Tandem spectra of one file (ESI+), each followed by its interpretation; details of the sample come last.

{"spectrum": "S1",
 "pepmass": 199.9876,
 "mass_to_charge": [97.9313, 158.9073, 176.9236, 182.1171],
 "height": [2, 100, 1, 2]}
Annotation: Likely inorganic or metal-containing ion. Observed at 52.4 min. CE 35.

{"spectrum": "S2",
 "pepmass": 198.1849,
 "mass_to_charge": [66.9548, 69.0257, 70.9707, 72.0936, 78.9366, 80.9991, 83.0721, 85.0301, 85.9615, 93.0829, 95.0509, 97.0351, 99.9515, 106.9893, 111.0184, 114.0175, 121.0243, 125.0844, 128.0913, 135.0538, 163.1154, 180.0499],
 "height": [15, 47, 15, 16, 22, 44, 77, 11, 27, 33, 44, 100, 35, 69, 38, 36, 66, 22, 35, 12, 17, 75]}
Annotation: Not annotated. Observed at 52.9 min. CE 35.

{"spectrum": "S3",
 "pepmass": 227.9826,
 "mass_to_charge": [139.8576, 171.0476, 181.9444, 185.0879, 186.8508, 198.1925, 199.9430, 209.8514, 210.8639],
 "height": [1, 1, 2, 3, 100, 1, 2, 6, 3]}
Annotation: Likely inorganic or metal-containing ion. Observed at 52.8 min. CE 35.

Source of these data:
Mass spectrometer: LTQ-FT (Thermo Fisher Scientific)
This injection: blank or medium control
Data set: LC-MS analysis of parsley
